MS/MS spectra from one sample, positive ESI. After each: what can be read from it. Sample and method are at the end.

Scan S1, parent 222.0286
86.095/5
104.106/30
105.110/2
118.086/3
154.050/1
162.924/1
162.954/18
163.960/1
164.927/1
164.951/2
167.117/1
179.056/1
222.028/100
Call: [M+K]+ of C5H14NO4P, probably Phosphocholine, C[N+](C)(C)CCOP(=O)([O-])O. Likely class: Organic phosphoric acids and derivatives. It comes off at 0.3 min.
Structure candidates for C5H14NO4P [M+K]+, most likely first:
Phosphocholine, C[N+](C)(C)CCOP(=O)([O-])O, p=0.78
other, p=0.22
Peaks:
m/z 222.028 C5H14KNO4P+ (precursor)
m/z 162.954 C2H5KO4P+ (C3H9N lost)
m/z 104.106 C5H14NO+ choline
m/z 86.095 C5H12N+

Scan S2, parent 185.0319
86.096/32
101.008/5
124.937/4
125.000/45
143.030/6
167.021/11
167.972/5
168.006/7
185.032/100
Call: [M+K]+ of C5H10N2O3, probably Glutamine, NC(=O)CCC(N)C(=O)O. This ion alone may not settle the call. It comes off at 0.3 min.
Peaks:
m/z 185.032 C5H10KN2O3+ (precursor)
m/z 168.006 C5H7KNO3+ (NH3 lost)
m/z 167.021 C5H8KN2O2+ (H2O lost)
m/z 125.000 C4H6KO2+ (CH4N2O lost)

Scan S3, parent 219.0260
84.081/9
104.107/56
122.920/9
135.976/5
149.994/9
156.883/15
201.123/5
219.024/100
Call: Reads as inorganic or metal-containing ion. A better scan would help confirm this. It comes off at 0.3 min.

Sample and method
Source: Mus musculus
MS platform: maXis
Data set: CalTech murine model autism study
